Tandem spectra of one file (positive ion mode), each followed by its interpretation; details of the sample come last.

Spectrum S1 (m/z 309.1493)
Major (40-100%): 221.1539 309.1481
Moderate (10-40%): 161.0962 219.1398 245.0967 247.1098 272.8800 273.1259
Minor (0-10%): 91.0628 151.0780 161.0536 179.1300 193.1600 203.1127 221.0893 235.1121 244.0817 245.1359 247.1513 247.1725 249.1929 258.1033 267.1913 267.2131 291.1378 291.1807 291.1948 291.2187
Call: Ion formula probably C20H21O3+. Observed at 1321 s.

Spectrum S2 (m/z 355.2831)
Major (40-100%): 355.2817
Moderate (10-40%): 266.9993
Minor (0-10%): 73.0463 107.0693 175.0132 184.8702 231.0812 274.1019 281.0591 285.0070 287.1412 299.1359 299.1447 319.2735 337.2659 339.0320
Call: Likely siloxane background ion. Observed at 1323 s.

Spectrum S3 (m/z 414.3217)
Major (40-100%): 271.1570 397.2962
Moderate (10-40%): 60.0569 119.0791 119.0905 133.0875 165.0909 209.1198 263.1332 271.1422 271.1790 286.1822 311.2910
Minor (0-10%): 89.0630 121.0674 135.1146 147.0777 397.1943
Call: Ion formula C23H44NO5+; adduct and structure open. A better scan would help confirm this. Observed at 1348 s.

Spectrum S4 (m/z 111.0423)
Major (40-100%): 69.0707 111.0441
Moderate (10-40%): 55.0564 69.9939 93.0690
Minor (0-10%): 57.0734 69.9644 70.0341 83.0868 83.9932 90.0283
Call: Formula: undetermined. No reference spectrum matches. Observed at 1350 s.

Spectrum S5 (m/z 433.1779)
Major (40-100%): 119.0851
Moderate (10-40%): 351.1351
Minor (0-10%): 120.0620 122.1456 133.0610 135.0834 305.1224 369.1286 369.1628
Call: Candidate ion formulas, none certain: C22H29N2O5S+ (score 0.15, explains 90%). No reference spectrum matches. Observed at 1352 s.

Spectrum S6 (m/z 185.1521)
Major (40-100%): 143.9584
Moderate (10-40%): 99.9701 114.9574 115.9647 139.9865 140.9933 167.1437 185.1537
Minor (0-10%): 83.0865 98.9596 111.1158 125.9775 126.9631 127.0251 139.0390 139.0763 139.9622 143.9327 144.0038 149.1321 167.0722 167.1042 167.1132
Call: Ion formula C11H21O2+; adduct and structure open. A better scan would help confirm this. Some main peaks are unassigned, so the spectrum may be mixed. Observed at 1353 s.

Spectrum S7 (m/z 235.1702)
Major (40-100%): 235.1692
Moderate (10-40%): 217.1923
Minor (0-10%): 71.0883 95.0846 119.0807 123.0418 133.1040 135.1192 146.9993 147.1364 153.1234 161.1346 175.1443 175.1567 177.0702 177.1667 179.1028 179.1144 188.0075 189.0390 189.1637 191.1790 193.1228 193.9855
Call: Ion formula probably C15H23O2+. A better scan would help confirm this. Observed at 1359 s.

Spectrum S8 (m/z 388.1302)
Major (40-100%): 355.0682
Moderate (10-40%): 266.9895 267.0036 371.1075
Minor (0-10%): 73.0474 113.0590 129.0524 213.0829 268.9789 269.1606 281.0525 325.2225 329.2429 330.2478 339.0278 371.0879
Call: Likely siloxane background ion. Observed at 1361 s.

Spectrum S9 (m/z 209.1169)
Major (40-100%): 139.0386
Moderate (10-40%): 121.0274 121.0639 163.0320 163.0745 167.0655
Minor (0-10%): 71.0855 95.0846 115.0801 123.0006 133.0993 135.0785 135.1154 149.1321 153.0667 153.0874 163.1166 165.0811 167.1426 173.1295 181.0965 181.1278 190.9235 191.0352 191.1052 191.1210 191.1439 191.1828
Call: Neutral losses: C2H6O to 163.0745. Candidate ion formulas, none certain: C12H17O3+ (score 0.78, explains 43%). Assuming C12H17O3+: main product ions: 163.0745 C10H11O2+, 139.0386 C7H7O3+, 121.0639 C8H9O+, 121.0274 C7H5O2+. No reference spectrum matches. Observed at 1362 s.

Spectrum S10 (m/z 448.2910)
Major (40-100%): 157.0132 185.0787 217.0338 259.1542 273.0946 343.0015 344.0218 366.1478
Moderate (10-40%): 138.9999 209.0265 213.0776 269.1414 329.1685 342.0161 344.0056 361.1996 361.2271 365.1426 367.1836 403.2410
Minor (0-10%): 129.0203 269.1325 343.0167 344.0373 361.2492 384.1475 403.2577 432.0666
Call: Ion formula probably C22H42NO8+. Some main peaks are unassigned, so the spectrum may be mixed. Observed at 1397 s.

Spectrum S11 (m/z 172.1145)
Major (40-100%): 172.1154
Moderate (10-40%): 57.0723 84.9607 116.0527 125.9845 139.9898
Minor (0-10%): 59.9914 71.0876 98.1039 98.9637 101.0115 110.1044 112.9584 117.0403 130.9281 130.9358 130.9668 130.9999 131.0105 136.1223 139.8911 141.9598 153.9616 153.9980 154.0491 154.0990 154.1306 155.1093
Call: Ion C9H18NS+, likely [M+H]+ of C9H17NS; structure open. Observed at 1490 s.

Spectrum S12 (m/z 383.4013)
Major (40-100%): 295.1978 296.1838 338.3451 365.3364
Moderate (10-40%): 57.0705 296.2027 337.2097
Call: Ion formula probably C24H51N2O+. Observed at 1542 s.

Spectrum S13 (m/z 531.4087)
Major (40-100%): 105.0006 [C3H5O2S+] 273.1854 [C18H25O2+] 345.2012 345.2199
Moderate (10-40%): 57.0735 71.0871 85.1014 [C6H13+] 97.1026 [C7H13+] 111.1141 123.0094 291.1974 363.2245
Minor (0-10%): 69.0704 [C5H9+] 73.0296 [C3H5O2+] 77.0085 83.0875 99.1188 113.1349 123.0220 167.1771 169.1963 [C12H25+] 177.0234 185.1857 185.2010 189.0920 241.2124 241.2232 513.3912
Call: Likely CCCCCCCCCCCCOC(=O)CCSCCC(=O)OCCCCCCC(O)CCCCC or a close isomer (C30H58O5S, [M+H]+). A better scan would help confirm this. Observed at 1662 s.
Possible structures for C30H58O5S [M+H]+ (probability): 0.17 CCCCCCCCCCCCOC(=O)CCSCCC(=O)OCCCCCCC(O)CCCCC | 0.14 Didodecyl 3,3'-sulphinylbispropionate, CCCCCCCCCCCCOC(=O)CC[S+]([O-])CCC(=O)OCCCCCCCCCCCC | 0.69 something else

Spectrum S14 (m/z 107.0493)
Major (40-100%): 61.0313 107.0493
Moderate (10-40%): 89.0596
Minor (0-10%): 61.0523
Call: Ion formula probably C7H7O+. Possibly formed in the source. Observed at 1763 s.

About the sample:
Organism: Aspergillus sydowii
Acquired on: TripleTOF 5600
Treatment: 1 M NaCl (optimal)
Material: culture supernatant
Strain: EXF-12860
Method: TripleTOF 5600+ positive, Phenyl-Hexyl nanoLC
Time: 4 days
Project: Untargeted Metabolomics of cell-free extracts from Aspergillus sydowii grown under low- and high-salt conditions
